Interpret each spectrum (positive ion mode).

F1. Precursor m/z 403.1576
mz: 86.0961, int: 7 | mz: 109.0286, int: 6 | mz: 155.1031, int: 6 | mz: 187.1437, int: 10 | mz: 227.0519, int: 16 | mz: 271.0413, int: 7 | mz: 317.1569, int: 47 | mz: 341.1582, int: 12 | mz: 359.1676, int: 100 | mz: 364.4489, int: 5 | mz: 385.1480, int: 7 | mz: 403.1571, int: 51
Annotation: C16H28NaO10+; most likely C16H28O10 as [M+Na]+. No structure assigned. Eluted at 8.1 min.

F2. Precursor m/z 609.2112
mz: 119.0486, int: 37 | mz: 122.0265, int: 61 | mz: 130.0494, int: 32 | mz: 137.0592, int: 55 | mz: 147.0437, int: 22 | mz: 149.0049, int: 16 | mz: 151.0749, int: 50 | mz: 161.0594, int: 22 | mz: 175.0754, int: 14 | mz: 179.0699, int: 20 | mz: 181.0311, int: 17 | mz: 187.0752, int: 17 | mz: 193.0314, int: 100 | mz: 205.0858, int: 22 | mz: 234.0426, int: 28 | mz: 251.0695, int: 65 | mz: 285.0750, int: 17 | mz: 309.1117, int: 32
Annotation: Best ion formula, uncertain: C28H37N2O11S+. Estimated probability 0.63. Eluted at 8.6 min.
Peaks: 309.1117 C19H17O4+; 234.0426 C8H12NO5S+; 205.0858 C12H13O3+; 193.0314 C10H9O2S+; 187.0752 C12H11O2+; 181.0311 C9H9O2S+; 179.0699 C10H11O3+; 175.0754 C11H11O2+; 161.0594 C10H9O2+; 151.0749 C9H11O2+; 149.0049 C8H5OS+; 147.0437 C9H7O2+; 137.0592 C8H9O2+; 130.0494 C5H8NO3+; 122.0265 C3H8NO2S+; 119.0486 C8H7O+

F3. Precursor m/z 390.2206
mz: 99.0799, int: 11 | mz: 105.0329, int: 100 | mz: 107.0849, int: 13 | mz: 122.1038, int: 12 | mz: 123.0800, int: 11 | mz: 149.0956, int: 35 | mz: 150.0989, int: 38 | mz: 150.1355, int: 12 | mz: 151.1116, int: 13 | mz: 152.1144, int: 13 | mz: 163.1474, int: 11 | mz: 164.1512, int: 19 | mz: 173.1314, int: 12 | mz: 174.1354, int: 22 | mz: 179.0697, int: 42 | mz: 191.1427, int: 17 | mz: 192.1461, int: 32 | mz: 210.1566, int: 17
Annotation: C19H33O8+; most likely C19H32O8 as [M+H]+. No structure assigned. What was isolated is the M+1 isotope of that ion. Estimated probability 0.87. Eluted at 8.7 min.

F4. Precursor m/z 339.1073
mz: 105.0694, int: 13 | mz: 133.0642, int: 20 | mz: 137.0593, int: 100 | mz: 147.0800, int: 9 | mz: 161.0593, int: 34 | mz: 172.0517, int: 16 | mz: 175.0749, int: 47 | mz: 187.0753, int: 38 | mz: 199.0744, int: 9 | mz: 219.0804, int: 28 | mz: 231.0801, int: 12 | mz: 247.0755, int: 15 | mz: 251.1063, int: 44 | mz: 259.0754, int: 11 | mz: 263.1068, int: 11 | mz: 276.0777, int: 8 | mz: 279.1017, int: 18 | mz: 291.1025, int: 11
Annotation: The ion is C16H19O8+. A better scan would help confirm this. Estimated probability 0.96. Eluted at 8.2 min.
Peaks: 199.0744 C13H11O2+ (loss of C3H8O6); 187.0753 C12H11O2+ (loss of C4H8O6); 175.0749 C11H11O2+ (loss of C5H8O6); 172.0517 C11H8O2+•; 161.0593 C10H9O2+ (loss of C6H10O6); 147.0800 C10H11O+ (loss of C6H8O7); 137.0593 C8H9O2+; 133.0642 C9H9O+; 105.0694 C8H9+

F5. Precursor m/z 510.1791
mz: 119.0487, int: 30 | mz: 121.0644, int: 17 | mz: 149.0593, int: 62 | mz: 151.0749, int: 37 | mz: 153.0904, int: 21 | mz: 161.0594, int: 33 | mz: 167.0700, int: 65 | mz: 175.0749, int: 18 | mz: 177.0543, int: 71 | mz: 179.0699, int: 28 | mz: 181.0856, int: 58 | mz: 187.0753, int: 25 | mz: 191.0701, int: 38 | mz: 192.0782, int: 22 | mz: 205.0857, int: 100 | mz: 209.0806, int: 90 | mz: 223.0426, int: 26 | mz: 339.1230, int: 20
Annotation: Best ion formula, uncertain: C24H32NO9S+. Estimated probability 0.79. Eluted at 8.2 min.
Peaks: 223.0426 C11H11O3S+; 209.0806 C11H13O4+; 205.0857 C12H13O3+; 192.0782 C11H12O3+•; 191.0701 C11H11O3+; 187.0753 C12H11O2+; 181.0856 C10H13O3+; 179.0699 C10H11O3+; 177.0543 C10H9O3+; 175.0749 C11H11O2+; 167.0700 C9H11O3+; 161.0594 C10H9O2+; 153.0904 C9H13O2+; 151.0749 C9H11O2+; 149.0593 C9H9O2+; 121.0644 C8H9O+; 119.0487 C8H7O+

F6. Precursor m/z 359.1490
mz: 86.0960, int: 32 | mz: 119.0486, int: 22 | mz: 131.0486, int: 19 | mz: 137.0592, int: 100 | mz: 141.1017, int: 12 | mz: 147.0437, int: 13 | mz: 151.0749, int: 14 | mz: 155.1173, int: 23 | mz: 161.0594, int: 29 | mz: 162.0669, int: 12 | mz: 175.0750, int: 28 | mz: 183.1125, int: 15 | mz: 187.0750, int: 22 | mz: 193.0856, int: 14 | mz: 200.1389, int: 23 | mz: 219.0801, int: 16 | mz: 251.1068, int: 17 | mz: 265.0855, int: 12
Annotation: Fragments with one fitting formula: 155.1173 C8H15N2O+, 151.0749 C9H11O2+, 141.1017 C7H13N2O+, 137.0592 C8H9O2+, 86.0960 C5H12N+. Commonly read as 86.0960 (leucine or isoleucine immonium), though other structures fit. Formula: undetermined. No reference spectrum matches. Eluted at 8.5 min.

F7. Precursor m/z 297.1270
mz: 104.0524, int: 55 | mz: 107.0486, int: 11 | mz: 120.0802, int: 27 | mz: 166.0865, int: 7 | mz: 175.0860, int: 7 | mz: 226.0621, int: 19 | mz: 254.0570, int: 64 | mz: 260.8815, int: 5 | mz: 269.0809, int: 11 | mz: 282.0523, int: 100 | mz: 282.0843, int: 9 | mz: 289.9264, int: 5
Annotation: The ion is C14H21N2O3S+. A better scan would help confirm this. Much of the strong signal is not assigned to this ion. Eluted at 8.3 min.

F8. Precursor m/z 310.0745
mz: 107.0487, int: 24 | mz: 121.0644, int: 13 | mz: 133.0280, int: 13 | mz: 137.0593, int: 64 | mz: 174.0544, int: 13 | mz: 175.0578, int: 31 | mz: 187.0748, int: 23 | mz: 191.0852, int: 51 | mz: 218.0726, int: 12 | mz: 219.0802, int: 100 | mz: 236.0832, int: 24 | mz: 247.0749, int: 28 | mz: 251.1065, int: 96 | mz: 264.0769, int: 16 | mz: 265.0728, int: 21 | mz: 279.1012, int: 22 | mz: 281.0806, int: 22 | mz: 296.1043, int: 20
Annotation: Likely calcium adduct ion: CaC16H16NO3+. Estimated probability 0.59. Eluted at 8.5 min.

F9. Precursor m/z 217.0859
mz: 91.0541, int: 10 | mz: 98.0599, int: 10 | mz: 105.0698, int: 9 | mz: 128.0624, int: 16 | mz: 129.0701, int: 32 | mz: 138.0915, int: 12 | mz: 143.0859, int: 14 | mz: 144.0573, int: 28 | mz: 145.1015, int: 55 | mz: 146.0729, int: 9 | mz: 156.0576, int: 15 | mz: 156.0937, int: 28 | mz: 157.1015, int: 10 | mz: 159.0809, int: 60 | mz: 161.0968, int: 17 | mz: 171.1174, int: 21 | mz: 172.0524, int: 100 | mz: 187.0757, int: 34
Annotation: The ion is C13H13O3+. This ion alone may not settle the call. Eluted at 8.4 min.

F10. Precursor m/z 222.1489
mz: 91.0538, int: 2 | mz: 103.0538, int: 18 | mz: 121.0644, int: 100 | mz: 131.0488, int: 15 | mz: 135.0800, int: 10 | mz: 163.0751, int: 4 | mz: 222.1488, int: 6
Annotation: [M]+ of C13H20NO2, probably [(2S)-1-methoxy-1-oxo-3-phenylpropan-2-yl]-trimethylazanium, COC(=O)C(Cc1ccccc1)[N+](C)(C)C. Estimated probability 0.72. Eluted at 8.6 min.
Peaks: 222.1488 C13H20NO2+ precursor; 163.0751 C10H11O2+ (loss of C3H9N); 135.0800 C9H11O+ (loss of C4H9NO); 121.0644 C8H9O+ (loss of C5H11NO); 103.0538 C8H7+ (loss of C5H13NO2)
Possible structures for C13H20NO2 [M]+ (probability): [(2S)-1-methoxy-1-oxo-3-phenylpropan-2-yl]-trimethylazanium, COC(=O)C(Cc1ccccc1)[N+](C)(C)C 0.72; other 0.28

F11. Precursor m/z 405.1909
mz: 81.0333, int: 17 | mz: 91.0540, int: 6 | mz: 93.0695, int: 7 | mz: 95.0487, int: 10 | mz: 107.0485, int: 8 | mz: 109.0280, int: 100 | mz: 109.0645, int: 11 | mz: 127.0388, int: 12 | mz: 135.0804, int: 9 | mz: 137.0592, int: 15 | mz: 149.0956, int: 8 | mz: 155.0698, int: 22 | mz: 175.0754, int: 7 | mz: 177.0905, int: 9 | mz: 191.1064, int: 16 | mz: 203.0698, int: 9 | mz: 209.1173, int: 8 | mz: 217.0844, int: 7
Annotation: C22H29O7+; most likely C22H28O7 as [M+H]+. No structure assigned. Estimated probability 0.85. Eluted at 8.5 min.
Peaks: 217.0844 C13H13O3+ (loss of C9H16O4); 209.1173 C12H17O3+ (loss of C10H12O4); 203.0698 C12H11O3+; 191.1064 C12H15O2+; 177.0905 C11H13O2+; 175.0754 C11H11O2+; 155.0698 C8H11O3+; 149.0956 C10H13O+; 137.0592 C8H9O2+; 135.0804 C9H11O+; 127.0388 C6H7O3+; 109.0645 C7H9O+; 109.0280 C6H5O2+; 107.0485 C7H7O+; 95.0487 C6H7O+; 93.0695 C7H9+; 91.0540 C7H7+; 81.0333 C5H5O+

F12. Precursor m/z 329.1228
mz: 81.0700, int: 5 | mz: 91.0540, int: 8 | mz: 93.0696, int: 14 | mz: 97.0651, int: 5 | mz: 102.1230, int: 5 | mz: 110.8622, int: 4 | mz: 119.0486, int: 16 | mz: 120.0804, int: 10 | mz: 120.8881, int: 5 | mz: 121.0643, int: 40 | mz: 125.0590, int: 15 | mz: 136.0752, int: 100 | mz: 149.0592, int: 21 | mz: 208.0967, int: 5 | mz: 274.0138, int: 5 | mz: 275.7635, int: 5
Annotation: Precursor loses C6H12O6 to 149.0592. Fragments with one fitting formula: 136.0752 C8H10NO+, 125.0590 C7H9O2+, 121.0643 C8H9O+, 120.0804 C8H10N+, 93.0696 C7H9+, 91.0540 C7H7+, 81.0700 C6H9+. Commonly read as 136.0752 (tyrosine immonium), though other structures fit. Formula: undetermined. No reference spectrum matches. Eluted at 8.1 min.

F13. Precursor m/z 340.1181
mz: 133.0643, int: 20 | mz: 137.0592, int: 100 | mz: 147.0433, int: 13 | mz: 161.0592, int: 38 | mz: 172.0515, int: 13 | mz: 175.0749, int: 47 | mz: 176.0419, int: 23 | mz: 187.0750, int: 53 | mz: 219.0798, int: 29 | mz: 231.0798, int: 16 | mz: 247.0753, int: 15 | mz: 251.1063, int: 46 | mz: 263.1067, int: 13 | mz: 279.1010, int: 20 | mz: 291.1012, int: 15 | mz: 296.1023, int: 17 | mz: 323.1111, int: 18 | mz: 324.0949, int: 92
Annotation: The ion is C19H18NO5+. A better scan would help confirm this. Estimated probability 0.98. Eluted at 8.3 min.
Peaks: 279.1010 C18H15O3+ (loss of CH3NO2); 263.1067 C18H15O2+ (loss of CH3NO3); 251.1063 C17H15O2+ (loss of C2H3NO3); 247.0753 C17H11O2+ (loss of C2H7NO3); 231.0798 C17H11O+ (loss of C2H7NO4); 219.0798 C16H11O+ (loss of C3H7NO4); 187.0750 C12H11O2+ (loss of C7H7NO3); 175.0749 C11H11O2+ (loss of C8H7NO3); 172.0515 C11H8O2+•; 161.0592 C10H9O2+ (loss of C9H9NO3); 147.0433 C9H7O2+ (loss of C10H11NO3); 137.0592 C8H9O2+; 133.0643 C9H9O+

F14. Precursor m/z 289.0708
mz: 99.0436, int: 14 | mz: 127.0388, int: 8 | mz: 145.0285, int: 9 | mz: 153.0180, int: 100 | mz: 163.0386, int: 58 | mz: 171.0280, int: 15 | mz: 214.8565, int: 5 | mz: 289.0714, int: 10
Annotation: Likely Eriodictyol, O=C1CC(c2ccc(O)c(O)c2)Oc2cc(O)cc(O)c21 or a close isomer (C15H12O6, [M+H]+). Class: Linear 1,3-diarylpropanoids. Estimated probability 0.86. Eluted at 8.5 min.
Peaks: 289.0714 C15H13O6+ precursor; 171.0280 C7H7O5+ (loss of C8H6O); 163.0386 C9H7O3+ (loss of C6H6O3); 153.0180 C7H5O4+ (loss of C8H8O2); 145.0285 C9H5O2+ (loss of C6H8O4); 127.0388 C6H7O3+ (loss of C9H6O3); 99.0436 C5H7O2+ (loss of C10H6O4)
Possible structures for C15H12O6 [M+H]+ (probability): Eriodictyol, O=C1CC(c2ccc(O)c(O)c2)Oc2cc(O)cc(O)c21 0.23; 2',3,4,4',6'-pentahydroxychalcone, O=C(C=Cc1ccc(O)c(O)c1)c1c(O)cc(O)cc1O 0.22; other 0.55

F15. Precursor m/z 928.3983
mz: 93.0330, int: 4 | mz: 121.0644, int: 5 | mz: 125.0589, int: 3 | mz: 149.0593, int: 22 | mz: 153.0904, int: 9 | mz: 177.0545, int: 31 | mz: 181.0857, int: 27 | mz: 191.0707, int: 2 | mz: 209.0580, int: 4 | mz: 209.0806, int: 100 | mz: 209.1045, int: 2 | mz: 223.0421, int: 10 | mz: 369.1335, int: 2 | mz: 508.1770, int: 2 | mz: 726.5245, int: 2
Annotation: Fragments with one fitting formula: 153.0904 C9H13O2+, 121.0644 C8H9O+. Formula: undetermined. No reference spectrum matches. Eluted at 8.7 min.

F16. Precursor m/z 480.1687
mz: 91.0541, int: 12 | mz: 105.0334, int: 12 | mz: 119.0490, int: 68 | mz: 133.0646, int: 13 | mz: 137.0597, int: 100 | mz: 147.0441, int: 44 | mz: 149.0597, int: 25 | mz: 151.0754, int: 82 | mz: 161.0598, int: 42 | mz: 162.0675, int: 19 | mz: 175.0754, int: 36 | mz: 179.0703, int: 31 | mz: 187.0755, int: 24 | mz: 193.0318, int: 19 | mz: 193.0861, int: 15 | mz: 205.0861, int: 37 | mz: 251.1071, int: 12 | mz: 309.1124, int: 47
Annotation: Best ion formula, uncertain: C23H30NO8S+. Estimated probability 0.79. Eluted at 8.3 min.
Peaks: 205.0861 C12H13O3+; 193.0861 C11H13O3+; 193.0318 C10H9O2S+; 187.0755 C12H11O2+; 179.0703 C10H11O3+; 175.0754 C11H11O2+; 162.0675 C10H10O2+•; 161.0598 C10H9O2+; 151.0754 C9H11O2+; 149.0597 C9H9O2+; 147.0441 C9H7O2+; 137.0597 C8H9O2+; 133.0646 C9H9O+; 119.0490 C8H7O+; 105.0334 C7H5O+; 91.0541 C7H7+

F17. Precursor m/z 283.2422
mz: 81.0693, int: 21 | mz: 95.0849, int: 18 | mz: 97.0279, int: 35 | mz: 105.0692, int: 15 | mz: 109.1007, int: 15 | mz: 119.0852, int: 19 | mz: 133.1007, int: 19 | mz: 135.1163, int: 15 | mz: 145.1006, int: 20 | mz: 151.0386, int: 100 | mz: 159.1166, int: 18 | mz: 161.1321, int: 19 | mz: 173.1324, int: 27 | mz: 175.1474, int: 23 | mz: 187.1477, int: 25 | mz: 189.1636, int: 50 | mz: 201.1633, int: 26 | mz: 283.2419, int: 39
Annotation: The ion is C21H31+. A better scan would help confirm this. Estimated probability 0.93. Eluted at 8.5 min.
Peaks: 283.2419 C21H31+ precursor; 201.1633 C15H21+ (loss of C6H10); 189.1636 C14H21+ (loss of C7H10); 187.1477 C14H19+ (loss of C7H12); 175.1474 C13H19+ (loss of C8H12); 173.1324 C13H17+ (loss of C8H14); 161.1321 C12H17+ (loss of C9H14); 159.1166 C12H15+ (loss of C9H16); 145.1006 C11H13+ (loss of C10H18); 135.1163 C10H15+ (loss of C11H16); 133.1007 C10H13+ (loss of C11H18); 119.0852 C9H11+ (loss of C12H20); 109.1007 C8H13+ (loss of C13H18); 105.0692 C8H9+ (loss of C13H22); 95.0849 C7H11+ (loss of C14H20); 81.0693 C6H9+
Possible structures for C21H34O2 [M+H-2H2O]+ (probability): C=CC1CCC2C3C(O)CC4CC(O)CCC4(C)C3CCC12C 0.13; C=CC1CCC2C3CCC4CC(O)CCC4(C)C3CC(O)C12C 0.07; other 0.80

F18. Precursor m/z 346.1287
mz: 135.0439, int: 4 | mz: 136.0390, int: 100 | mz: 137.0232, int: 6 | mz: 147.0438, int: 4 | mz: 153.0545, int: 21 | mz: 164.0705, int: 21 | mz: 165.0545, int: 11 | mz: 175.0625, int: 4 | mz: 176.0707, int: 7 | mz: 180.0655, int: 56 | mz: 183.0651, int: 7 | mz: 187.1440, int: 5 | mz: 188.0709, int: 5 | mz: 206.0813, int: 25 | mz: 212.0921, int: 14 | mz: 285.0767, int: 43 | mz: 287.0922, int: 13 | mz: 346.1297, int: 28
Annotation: C18H20NO6+; most likely C18H19NO6 as [M+H]+. No structure assigned. Estimated probability 0.74. Eluted at 8.5 min.
Peaks: 346.1297 C18H20NO6+ precursor; 206.0813 C11H12NO3+ (loss of C7H8O3); 188.0709 C11H10NO2+ (loss of C7H10O4); 183.0651 C9H11O4+ (loss of C9H9NO2); 180.0655 C9H10NO3+ (loss of C9H10O3); 176.0707 C10H10NO2+ (loss of C8H10O4); 165.0545 C9H9O3+ (loss of C9H11NO3); 164.0705 C9H10NO2+ (loss of C9H10O4); 153.0545 C8H9O3+ (loss of C10H11NO3); 137.0232 C7H5O3+; 136.0390 C7H6NO2+; 135.0439 C8H7O2+

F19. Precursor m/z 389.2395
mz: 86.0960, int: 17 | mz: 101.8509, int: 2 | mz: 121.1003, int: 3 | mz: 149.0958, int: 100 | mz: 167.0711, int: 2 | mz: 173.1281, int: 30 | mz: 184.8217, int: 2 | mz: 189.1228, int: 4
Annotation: C17H33N4O6+; most likely C17H32N4O6 as [M+H]+. No structure assigned. Class: Polypeptides. Estimated probability 0.78. Eluted at 8.4 min.
Peaks: 173.1281 C8H17N2O2+; 149.0958 C10H13O+; 86.0960 C5H12N+

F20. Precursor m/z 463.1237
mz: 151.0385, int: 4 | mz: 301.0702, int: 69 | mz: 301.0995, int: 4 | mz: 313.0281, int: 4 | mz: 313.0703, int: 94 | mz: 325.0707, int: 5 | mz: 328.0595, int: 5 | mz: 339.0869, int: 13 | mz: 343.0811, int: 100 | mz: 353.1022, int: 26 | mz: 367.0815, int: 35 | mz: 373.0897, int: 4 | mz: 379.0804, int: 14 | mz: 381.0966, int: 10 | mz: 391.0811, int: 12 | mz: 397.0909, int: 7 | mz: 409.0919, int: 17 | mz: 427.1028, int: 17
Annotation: The ion is C22H23O11+. Eluted at 8.7 min.

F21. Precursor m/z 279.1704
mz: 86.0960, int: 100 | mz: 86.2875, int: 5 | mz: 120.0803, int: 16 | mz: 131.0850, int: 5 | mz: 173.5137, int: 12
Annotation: C15H23N2O3+; most likely C15H22N2O3 as [M+H]+. No structure assigned. Class: Carboxylic acids and derivatives. Estimated probability 0.78. Eluted at 8.6 min.
Peaks: 131.0850 C10H11+ (loss of C5H12N2O3); 120.0803 C8H10N+ (loss of C7H13NO3); 86.0960 C5H12N+ (loss of C10H11NO3)
Possible structures for C15H22N2O3 [M+H]+ (probability): tolycaine, CCN(CC)CC(=O)Nc1c(C)cccc1C(=O)OC 0.41; H-Leu-Phe-OH, CC(C)CC(N)C(=O)NC(Cc1ccccc1)C(=O)O 0.15; H-Ile-Phe, CCC(C)C(N)C(=O)NC(Cc1ccccc1)C(=O)O 0.04; other 0.40

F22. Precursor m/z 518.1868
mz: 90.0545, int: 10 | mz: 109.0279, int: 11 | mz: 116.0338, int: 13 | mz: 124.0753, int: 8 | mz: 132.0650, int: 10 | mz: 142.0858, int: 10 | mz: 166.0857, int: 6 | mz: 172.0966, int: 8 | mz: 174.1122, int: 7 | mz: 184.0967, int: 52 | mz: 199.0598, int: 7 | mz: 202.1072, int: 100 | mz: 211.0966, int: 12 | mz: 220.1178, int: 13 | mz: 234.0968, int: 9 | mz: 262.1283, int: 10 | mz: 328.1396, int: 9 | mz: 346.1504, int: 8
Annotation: C22H32NO13+; most likely C22H31NO13 as [M+H]+. No structure assigned. Estimated probability 0.85. Eluted at 8.2 min.
Peaks: 262.1283 C11H20NO6+; 234.0968 C9H16NO6+; 220.1178 C9H18NO5+; 211.0966 C11H15O4+; 202.1072 C9H16NO4+; 199.0598 C9H11O5+; 184.0967 C9H14NO3+; 174.1122 C8H16NO3+; 172.0966 C8H14NO3+; 166.0857 C9H12NO2+; 142.0858 C7H12NO2+; 132.0650 C5H10NO3+; 124.0753 C7H10NO+; 116.0338 C4H6NO3+; 109.0279 C6H5O2+; 90.0545 C3H8NO2+

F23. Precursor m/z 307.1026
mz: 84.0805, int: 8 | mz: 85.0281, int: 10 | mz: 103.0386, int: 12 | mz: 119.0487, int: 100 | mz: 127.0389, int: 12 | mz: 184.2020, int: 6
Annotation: Best ion formula, uncertain: C12H19O9+. This spectrum alone may not be enough to confirm it. Estimated probability 0.70. Eluted at 8.1 min.
Peaks: 127.0389 C6H7O3+ (loss of C6H12O6); 119.0487 C8H7O+ (loss of C4H12O8); 103.0386 C4H7O3+; 85.0281 C4H5O2+
Possible structures for C12H20O10 [M+H-H2O]+ (probability): CC(O)(CC(=O)O)CC(=O)OCC1OC(O)C(O)C(O)C1O 0.24; OCC1=CC(O)C(O)C(OC2C(CO)OC(O)C(O)C2O)O1 0.03; other 0.73

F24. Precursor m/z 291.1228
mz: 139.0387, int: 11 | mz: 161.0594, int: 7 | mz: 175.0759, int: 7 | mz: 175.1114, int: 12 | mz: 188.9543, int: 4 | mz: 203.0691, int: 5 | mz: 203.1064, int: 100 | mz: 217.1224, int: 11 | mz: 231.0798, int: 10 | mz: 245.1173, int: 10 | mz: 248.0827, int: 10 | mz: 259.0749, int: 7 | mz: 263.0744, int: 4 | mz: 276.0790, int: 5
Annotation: C16H19O5+; most likely C16H18O5 as [M+H]+. No structure assigned. Estimated probability 0.74. Eluted at 8.4 min.
Peaks: 245.1173 C15H17O3+ (loss of CH2O2); 217.1224 C14H17O2+ (loss of C2H2O3); 203.1064 C13H15O2+ (loss of C3H4O3); 203.0691 C12H11O3+ (loss of C4H8O2); 175.1114 C12H15O+ (loss of C4H4O4); 161.0594 C10H9O2+ (loss of C6H10O3); 139.0387 C7H7O3+ (loss of C9H12O2)
Possible structures for C16H18O5 [M+H]+ (probability): Oidiolactone L, CC12CCCC3(C)c4cc(=O)occ4C(O)C(OC1=O)C23 0.17; CC=CC12C(=O)OC3(C)OC4(C)OC(=O)C(=CC1C)C4C32 0.06; other 0.77

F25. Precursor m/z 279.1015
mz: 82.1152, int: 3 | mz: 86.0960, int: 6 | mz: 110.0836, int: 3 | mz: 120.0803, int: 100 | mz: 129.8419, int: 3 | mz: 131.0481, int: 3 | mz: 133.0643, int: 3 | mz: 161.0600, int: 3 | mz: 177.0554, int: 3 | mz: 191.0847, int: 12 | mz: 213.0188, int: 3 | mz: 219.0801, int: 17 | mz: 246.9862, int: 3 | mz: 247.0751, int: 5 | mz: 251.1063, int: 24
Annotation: Precursor loses CO to 251.1063, C2H4O2 to 219.0801. Fragments with one fitting formula: 120.0803 C8H10N+, 86.0960 C5H12N+. Commonly read as 120.0803 (phenylalanine immonium), though other structures fit. Formula: undetermined. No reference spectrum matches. Eluted at 8.2 min.

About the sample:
Source: Sorghum bicolor
Acquired on: Orbitrap Fusion
Method: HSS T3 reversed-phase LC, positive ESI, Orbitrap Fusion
Material: root
Strain: accession PI29
Project: Sorghum Root Metabolomics
Accession: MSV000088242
